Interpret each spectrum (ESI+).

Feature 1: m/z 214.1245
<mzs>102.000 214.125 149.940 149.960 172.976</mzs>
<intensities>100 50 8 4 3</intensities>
<assignment>"C3H4NOS+" "precursor" "" "" ""</assignment>
Annotation: Tentatively Octhilinone, CCCCCCCCn1sccc1=O (C11H19NOS, [M+H]+). The call may need more than this one scan. Retention 9.4 min.
Structure candidates for C11H19NOS [M+H]+, most likely first: Octhilinone, CCCCCCCCn1sccc1=O: 65% | something else: 35%

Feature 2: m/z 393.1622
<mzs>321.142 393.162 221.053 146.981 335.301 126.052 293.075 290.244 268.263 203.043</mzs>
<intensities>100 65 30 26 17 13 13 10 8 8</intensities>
<assignment>"C12H27NaO6P+" "precursor" "C6H15NaO5P+" "C2H5NaO4P+" "" "" "C9H19NaO7P+" "" "" "C6H13NaO4P+"</assignment>
Annotation: C15H31NaO8P+; most likely C15H31O8P as [M+Na]+. No structure assigned. Likely class: Organic phosphoric acids and derivatives. Retention 9.2 min.
Structure candidates for C15H31O8P [M+Na]+, most likely first: 2-[bis(2-butoxyethoxy)phosphoryloxy]ethyl formate, CCCCOCCOP(=O)(OCCOC=O)OCCOCCCC: 28% | CCCCOCCOP(=O)(OCCOCCCC)OCCC(=O)O (in silico): 13% | something else: 59%

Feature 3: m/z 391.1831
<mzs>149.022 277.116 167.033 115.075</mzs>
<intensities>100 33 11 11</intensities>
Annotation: Formula candidates: C16H33NaO7P+ (score 0.62, explains 96%); C20H27N2O6+ (score 0.37, explains 96%). The first would be C16H33O7P as [M+Na]+. Assuming C16H33NaO7P+: fragment formulas: 277.116 C10H23NaO5P+, 167.033 C8H7O4+, 149.022 C8H5O3+, 115.075 C6H11O2+. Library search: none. Retention 9.9 min.

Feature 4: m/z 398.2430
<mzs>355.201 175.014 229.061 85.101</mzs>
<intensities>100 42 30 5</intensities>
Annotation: Formula candidates: C21H37NO4P+ (score 0.78, explains 87%). The first would be C21H36NO4P as [M+H]+. Assuming C21H37NO4P+: fragments: 355.201 C19H32O4P+, 229.061 C10H14O4P+, 175.014 C6H8O4P+, 85.101 C6H13+. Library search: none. Retention 10.6 min.

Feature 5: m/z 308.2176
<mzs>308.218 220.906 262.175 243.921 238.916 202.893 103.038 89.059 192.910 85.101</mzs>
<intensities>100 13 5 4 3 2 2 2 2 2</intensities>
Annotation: Losses from the precursor: C2H6O to 262.175. No confident formula. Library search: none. Retention 9.8 min.

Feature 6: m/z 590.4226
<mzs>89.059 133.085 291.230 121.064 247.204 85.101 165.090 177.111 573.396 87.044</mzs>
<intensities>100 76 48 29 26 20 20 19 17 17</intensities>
<assignment>"" "" "C19H31O2+" "C8H9O+" "C17H27O+" "C6H13+" "C10H13O2+" "" "C31H57O9+" "C4H7O2+"</assignment>
Annotation: Tentatively CCCCCCCCCc1ccc(OCCOCCOCCOCCOCCOCCOCCOCCO)cc1 or a related isomer (C31H56O9, [M+NH4]+). Retention 10.5 min.
Structure candidates for C31H56O9 [M+NH4]+, most likely first: CCCCCCCCCc1ccc(OCCOCCOCCOCCOCCOCCOCCOCCO)cc1: 30% | CCCCCCC(C)(C)c1ccc(OCCOCCOCCOCCOCCOCCOCCOCCO)cc1: 20% | something else: 50%

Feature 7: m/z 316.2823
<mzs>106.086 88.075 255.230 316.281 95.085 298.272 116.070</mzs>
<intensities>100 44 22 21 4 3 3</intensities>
<assignment>"C4H12NO2+" "C4H10NO+" "C16H31O2+" "precursor" "" "" ""</assignment>
Annotation: Likely N,N-bis(2-hydroxyethyl)tetradecanamide, CCCCCCCCCCCCCC(=O)N(CCO)CCO or a close isomer (C18H37NO3, [M+H]+). Likely class: Fatty Acyls. Retention 10.2 min.
Structure candidates for C18H37NO3 [M+H]+, most likely first: N,N-bis(2-hydroxyethyl)tetradecanamide, CCCCCCCCCCCCCC(=O)N(CCO)CCO: 73% | something else: 27%

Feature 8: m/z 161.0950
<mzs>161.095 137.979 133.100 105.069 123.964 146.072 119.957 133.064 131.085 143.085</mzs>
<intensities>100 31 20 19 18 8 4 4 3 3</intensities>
<assignment>"precursor" "" "C10H13+" "C8H9+" "" "C10H10O+•" "" "C9H9O+" "C10H11+" "C11H11+"</assignment>
Annotation: Composition C11H13O+; not identified further. Possibly formed in the source. Retention 10.3 min.

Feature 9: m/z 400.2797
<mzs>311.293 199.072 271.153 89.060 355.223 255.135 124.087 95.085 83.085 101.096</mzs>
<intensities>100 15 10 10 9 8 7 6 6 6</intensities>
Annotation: No confident formula. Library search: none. Retention 10.2 min.

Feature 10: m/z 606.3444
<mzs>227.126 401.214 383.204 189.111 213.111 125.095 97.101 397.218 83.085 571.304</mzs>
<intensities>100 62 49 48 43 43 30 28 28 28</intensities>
<assignment>"C12H19O4+" "C20H33O8+" "C20H31O7+" "C9H17O4+" "C11H17O4+" "C8H13O+" "C7H13+" "" "C6H11+" ""</assignment>
Annotation: Tentative composition C29H52NO12+. Retention 9.3 min.

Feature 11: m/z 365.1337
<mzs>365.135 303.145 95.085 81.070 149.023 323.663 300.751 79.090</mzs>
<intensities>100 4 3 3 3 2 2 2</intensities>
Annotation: Tentative composition C20H22NaO5+. Retention 10.4 min.

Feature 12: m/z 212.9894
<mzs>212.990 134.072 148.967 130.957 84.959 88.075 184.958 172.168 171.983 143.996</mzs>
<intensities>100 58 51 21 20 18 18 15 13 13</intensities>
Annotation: Losses from the precursor: C2H4 to 184.958. No confident formula. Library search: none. Retention 8.8 min.

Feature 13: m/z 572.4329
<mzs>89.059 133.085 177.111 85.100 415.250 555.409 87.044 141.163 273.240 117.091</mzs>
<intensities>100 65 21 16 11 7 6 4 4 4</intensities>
<assignment>"C4H9O2+" "C6H13O3+" "C8H17O4+" "C6H13+" "" "" "C4H7O2+" "C10H21+" "C16H33O3+" ""</assignment>
Annotation: Tentatively CCCCCCCCCCOCCOCCOCCOCCOCCOCCOCCOCCOCCO or a related isomer (C28H58O10, [M+NH4]+). Likely class: Organooxygen compounds. Retention 10.1 min.
Structure candidates for C28H58O10 [M+NH4]+, most likely first: CCCCCCCCCCOCCOCCOCCOCCOCCOCCOCCOCCOCCO: 56% | CC(C)CCCCCCCOCCOCCOCCOCCOCCOCCOCCOCCOCCO: 3% | something else: 41%

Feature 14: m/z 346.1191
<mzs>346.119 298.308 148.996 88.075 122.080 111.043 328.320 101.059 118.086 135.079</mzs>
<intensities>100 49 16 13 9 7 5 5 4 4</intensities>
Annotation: No confident formula. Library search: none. Retention 9.5 min.

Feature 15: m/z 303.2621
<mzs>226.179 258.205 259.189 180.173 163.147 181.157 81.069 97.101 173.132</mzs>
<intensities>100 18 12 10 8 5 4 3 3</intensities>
<assignment>"C13H24NO2+" "C14H28NO3+" "" "" "C12H19+" "" "" "" ""</assignment>
Annotation: Tentative composition C16H35N2O3+. Retention 8.7 min.

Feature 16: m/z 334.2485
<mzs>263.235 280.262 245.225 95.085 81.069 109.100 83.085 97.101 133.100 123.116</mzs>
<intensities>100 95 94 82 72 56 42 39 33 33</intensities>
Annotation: No confident formula. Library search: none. Retention 10.3 min.

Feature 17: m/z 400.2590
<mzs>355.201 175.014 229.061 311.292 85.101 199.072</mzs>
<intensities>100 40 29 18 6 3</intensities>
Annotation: Losses from the precursor: C2H7N to 355.201. Formula candidates: C21H39NO4P+ (score 0.35, explains 85%). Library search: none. Retention 10.6 min.

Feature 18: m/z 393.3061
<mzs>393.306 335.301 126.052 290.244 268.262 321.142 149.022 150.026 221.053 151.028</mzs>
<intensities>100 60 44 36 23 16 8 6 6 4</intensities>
<assignment>"precursor" "C19H40N2NaO+" "C4H9NNaO2+" "C17H33NNaO+" "C17H34NO+" "" "" "" "" ""</assignment>
Annotation: Likely Myristamidopropyl betaine, CCCCCCCCCCCCCC(=O)NCCC[N+](C)(C)CC(=O)[O-] or a close isomer (C21H42N2O3, [M+Na]+). Retention 9.2 min.
Structure candidates for C21H42N2O3 [M+Na]+, most likely first: Myristamidopropyl betaine, CCCCCCCCCCCCCC(=O)NCCC[N+](C)(C)CC(=O)[O-]: 72% | something else: 28%

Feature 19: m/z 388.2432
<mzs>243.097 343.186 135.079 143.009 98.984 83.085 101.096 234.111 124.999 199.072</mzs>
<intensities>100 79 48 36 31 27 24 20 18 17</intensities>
<assignment>"C8H20O6P+" "C14H32O7P+" "C9H11O+" "C2H8O5P+" "H4O4P+" "C6H11+" "C6H13O+" "" "C2H6O4P+" "C6H16O5P+"</assignment>
Annotation: C16H39NO7P+; most likely C16H35O7P as [M+NH4]+. No structure assigned. Retention 7.9 min.
Structure candidates for C16H35O7P [M+NH4]+, most likely first: CCCCOCCOP(=O)(OCCOCC)OCCOCCCC (in silico): 10% | something else: 90%

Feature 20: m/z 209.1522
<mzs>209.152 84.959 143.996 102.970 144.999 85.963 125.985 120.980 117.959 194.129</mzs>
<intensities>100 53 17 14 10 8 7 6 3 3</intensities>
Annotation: Tentative composition C13H21O2+. The call may need more than this one scan. Retention 8.6 min.

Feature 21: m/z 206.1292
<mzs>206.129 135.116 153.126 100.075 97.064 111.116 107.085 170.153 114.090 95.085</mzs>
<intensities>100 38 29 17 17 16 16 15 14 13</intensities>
<assignment>"precursor" "" "" "C5H10NO+" "C6H9O+" "C8H15+" "C8H11+" "C10H20NO+" "C6H12NO+" "C7H11+"</assignment>
Annotation: Tentative composition C10H21ClNO+. Retention 8.2 min.

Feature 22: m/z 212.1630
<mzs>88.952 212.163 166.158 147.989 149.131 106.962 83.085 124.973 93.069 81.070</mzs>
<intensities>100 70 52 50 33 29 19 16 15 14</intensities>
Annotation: Tentative composition C12H22NO2+. The call may need more than this one scan. Retention 8.0 min.

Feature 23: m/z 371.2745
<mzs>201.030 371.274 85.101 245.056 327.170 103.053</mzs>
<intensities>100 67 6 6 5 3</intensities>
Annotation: Formula candidates: C19H40NaO5+ (score 0.22, explains 80%). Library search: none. Retention 10.5 min.

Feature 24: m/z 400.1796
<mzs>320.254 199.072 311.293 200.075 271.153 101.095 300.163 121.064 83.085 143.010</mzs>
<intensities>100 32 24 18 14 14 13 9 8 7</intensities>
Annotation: No confident formula. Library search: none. Retention 10.3 min.

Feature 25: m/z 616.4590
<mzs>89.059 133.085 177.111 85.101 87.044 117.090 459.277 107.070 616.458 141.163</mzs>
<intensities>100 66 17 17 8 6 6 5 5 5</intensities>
<assignment>"C4H9O2+" "C6H13O3+" "C8H17O4+" "C6H13+" "C4H7O2+" "C6H13O2+" "C20H43O11+" "C4H11O3+" "precursor" "C10H21+"</assignment>
Annotation: Tentatively CCCCCCCCCCOCCOCCOCCOCCOCCOCCOCCOCCOCCOCCO or a related isomer (C30H62O11, [M+NH4]+). Likely class: Organooxygen compounds. Retention 10.1 min.
Structure candidates for C30H62O11 [M+NH4]+, most likely first: CCCCCCCCCCOCCOCCOCCOCCOCCOCCOCCOCCOCCOCCO: 60% | something else: 40%

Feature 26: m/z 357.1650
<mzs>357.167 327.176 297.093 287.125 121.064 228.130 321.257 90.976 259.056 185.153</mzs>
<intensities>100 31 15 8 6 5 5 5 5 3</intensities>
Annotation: Tentative composition C19H26NaO5+. Retention 10.3 min.

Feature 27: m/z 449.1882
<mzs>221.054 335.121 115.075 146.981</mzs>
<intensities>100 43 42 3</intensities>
<assignment>"C6H15NaO5P+" "C12H25NaO7P+" "C6H11O2+" ""</assignment>
Annotation: C18H35NaO9P+; most likely C18H35O9P as [M+Na]+. No structure assigned. Retention 9.8 min.
Structure candidates for C18H35O9P [M+Na]+, most likely first: CCCCOCCOP(=O)(OCCOC(=O)CCC)OCCOC(=O)CCC (in silico): 13% | CCCCOCCOP(=O)(OCCOC(=O)C(C)C)OCCOC(=O)C(C)C (in silico): 6% | something else: 81%

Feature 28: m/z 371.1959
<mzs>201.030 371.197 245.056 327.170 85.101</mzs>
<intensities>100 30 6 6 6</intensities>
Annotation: Formula candidates: C19H32O5P+ (score 0.41, explains 96%). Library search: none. Retention 10.5 min.

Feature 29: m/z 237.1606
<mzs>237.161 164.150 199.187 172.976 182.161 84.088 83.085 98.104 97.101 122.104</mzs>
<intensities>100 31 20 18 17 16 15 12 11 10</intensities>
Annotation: No confident formula. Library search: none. Retention 9.6 min.

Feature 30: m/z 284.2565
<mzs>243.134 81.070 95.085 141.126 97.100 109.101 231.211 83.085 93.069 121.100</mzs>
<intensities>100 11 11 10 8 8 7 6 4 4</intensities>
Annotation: No confident formula. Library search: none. Retention 10.1 min.

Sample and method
Acquired on: Q Exactive
Study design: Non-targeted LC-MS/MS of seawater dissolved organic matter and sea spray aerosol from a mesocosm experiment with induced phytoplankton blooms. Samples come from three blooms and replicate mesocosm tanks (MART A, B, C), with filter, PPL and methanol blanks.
Run type: blank
Title: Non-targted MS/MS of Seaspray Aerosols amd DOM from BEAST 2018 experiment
